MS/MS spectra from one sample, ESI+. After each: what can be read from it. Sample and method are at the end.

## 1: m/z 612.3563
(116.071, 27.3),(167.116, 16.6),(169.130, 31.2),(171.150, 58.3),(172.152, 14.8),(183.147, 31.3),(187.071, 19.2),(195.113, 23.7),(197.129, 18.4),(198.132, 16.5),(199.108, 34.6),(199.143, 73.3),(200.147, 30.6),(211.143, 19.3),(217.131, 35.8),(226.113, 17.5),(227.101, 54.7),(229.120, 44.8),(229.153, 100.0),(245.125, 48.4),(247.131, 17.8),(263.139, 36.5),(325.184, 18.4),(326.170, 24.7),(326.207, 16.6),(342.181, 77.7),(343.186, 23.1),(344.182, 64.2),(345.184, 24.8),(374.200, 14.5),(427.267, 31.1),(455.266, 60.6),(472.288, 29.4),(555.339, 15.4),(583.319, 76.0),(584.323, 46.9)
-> Mass differences fit C2H4 to 584.323. Low-mass fragments fit 171.150 C9H19N2O+, 116.071 C5H10NO2+. Formula: undetermined. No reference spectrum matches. Observed at 5.3 min.

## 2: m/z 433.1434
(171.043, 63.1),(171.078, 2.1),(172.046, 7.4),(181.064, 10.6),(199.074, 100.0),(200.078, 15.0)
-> [M+H]+ of C21H24N2O6S, probably CCOc1ccc2ccccc2c1C(=O)NC(C(=O)O)C1NC(C(=O)O)C(C)(C)S1. Estimated probability 0.70. Observed at 5.3 min.
Structure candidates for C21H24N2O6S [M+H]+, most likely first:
- CCOc1ccc2ccccc2c1C(=O)NC(C(=O)O)C1NC(C(=O)O)C(C)(C)S1 (70%)
- not listed (30%)

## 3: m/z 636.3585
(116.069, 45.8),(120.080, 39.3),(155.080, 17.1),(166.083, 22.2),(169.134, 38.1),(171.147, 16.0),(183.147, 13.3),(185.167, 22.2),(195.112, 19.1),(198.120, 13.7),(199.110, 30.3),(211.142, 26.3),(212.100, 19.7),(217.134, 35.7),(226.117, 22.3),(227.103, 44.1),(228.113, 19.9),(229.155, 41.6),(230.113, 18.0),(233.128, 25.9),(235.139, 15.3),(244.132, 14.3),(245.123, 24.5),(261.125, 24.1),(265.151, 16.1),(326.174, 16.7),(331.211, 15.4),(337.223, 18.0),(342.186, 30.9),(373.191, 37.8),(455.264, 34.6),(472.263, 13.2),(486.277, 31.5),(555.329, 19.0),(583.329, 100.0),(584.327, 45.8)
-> Tentative composition C30H54NO13+. This spectrum alone may not be enough to confirm it. Estimated probability 0.58. Observed at 5.6 min.
Peak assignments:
- m/z 584.327 C26H50NO13+ (loss of C4H4)
- m/z 583.329 C27H51O13+ (loss of C3H3N)
- m/z 342.186 C24H24NO+
- m/z 331.211 C17H31O6+
- m/z 326.174 C20H24NO3+
- m/z 261.125 C19H17O+
- m/z 244.132 C15H18NO2+
- m/z 199.110 C14H15O+
- m/z 120.080 C8H10N+
- m/z 116.069 C5H10NO2+

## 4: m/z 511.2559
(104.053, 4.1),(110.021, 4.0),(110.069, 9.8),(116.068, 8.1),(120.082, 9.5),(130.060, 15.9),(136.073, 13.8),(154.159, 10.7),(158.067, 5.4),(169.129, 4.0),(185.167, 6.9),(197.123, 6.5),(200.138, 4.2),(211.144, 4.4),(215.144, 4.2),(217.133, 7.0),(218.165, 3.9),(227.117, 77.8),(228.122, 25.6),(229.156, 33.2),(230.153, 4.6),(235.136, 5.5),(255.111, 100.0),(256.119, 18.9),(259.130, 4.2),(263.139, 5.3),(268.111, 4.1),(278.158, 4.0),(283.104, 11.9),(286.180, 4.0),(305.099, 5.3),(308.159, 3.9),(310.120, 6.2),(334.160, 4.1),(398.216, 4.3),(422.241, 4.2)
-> Ion C27H35N4O6+, likely [M+H]+ of C27H34N4O6; structure open. A better scan would help confirm this. Estimated probability 0.85. Observed at 5.5 min.
Peak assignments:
- m/z 422.241 C25H32N3O3+ (loss of C2H3NO3)
- m/z 334.160 C18H24NO5+
- m/z 305.099 C16H17O6+
- m/z 286.180 C18H24NO2+
- m/z 278.158 C12H24NO6+
- m/z 268.111 C20H14N+
- m/z 263.139 C14H19N2O3+
- m/z 255.111 C15H15N2O2+
- m/z 230.153 C15H20NO+
- m/z 227.117 C14H15N2O+
- m/z 217.133 C13H17N2O+
- m/z 211.144 C11H19N2O2+
- m/z 200.138 C9H18N3O2+
- m/z 197.123 C5H17N4O4+
- m/z 154.159 C10H20N+
- m/z 130.060 C4H8N3O2+

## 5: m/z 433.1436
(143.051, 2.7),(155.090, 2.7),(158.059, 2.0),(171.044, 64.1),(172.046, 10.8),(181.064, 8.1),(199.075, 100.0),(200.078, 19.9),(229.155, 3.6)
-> [M+H]+ of C21H24N2O6S; best candidate, uncertain: CCOc1ccc2ccccc2c1C(=O)NC(C(=O)O)C1NC(C(=O)O)C(C)(C)S1. Estimated probability 0.69. Observed at 5.3 min.
Structure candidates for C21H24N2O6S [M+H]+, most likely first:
- CCOc1ccc2ccccc2c1C(=O)NC(C(=O)O)C1NC(C(=O)O)C(C)(C)S1 (69%)
- not listed (31%)

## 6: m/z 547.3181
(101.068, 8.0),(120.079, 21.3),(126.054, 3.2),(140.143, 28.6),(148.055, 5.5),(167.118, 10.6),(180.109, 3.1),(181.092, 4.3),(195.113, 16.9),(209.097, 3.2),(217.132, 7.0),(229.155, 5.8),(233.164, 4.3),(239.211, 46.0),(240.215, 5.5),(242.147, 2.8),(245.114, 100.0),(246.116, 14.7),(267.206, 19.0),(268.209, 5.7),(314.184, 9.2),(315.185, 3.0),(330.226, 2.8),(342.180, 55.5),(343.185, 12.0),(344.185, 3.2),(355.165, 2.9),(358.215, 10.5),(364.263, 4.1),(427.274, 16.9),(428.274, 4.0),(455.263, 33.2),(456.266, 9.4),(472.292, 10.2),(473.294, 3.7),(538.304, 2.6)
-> Low-mass fragments fit 167.118 C9H15N2O+, 140.143 C9H18N+. Formula: undetermined. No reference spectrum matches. Observed at 6.0 min.

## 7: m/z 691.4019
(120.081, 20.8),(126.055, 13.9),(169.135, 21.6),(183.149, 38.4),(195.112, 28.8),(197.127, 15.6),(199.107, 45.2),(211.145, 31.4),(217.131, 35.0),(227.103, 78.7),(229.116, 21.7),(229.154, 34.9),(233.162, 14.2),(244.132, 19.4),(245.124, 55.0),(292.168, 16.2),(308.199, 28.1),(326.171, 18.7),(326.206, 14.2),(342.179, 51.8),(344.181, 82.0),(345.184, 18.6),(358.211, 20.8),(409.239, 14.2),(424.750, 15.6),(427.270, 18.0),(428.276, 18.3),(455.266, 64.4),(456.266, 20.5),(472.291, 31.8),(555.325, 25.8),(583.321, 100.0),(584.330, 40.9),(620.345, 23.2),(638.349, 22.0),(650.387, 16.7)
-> Low-mass fragments fit 126.055 C6H8NO2+, 120.081 C8H10N+. Often a marker: 120.081 (phenylalanine immonium); isomers are possible. Formula: undetermined. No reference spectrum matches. Observed at 5.9 min.

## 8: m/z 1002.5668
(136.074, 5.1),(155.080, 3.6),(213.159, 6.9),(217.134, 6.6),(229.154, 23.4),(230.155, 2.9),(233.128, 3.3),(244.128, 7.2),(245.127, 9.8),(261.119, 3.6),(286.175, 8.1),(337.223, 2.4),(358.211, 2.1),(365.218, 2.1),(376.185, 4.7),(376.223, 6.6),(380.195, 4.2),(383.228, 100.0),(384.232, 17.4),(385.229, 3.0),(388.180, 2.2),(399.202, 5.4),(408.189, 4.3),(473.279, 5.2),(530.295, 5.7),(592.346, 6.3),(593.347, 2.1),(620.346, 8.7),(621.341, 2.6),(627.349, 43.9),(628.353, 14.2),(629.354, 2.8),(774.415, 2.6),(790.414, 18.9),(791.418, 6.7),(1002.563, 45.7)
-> Ion C52H76N9O11+, likely [M+H]+ of C52H75N9O11; structure open. Estimated probability 0.88. Observed at 5.3 min.
Peak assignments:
- m/z 1002.563 C52H76N9O11+ (precursor)
- m/z 229.154 C11H21N2O3+
- m/z 217.134 C13H17N2O+
- m/z 213.159 C11H21N2O2+
- m/z 136.074 C8H10NO+

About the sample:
Organism or sample type: Staphylococcus aureus
MS platform: impact
Strain: D592
Method: positive polarity, MS2
Medium: CA-MHB
Time: 5.25 h
Dataset: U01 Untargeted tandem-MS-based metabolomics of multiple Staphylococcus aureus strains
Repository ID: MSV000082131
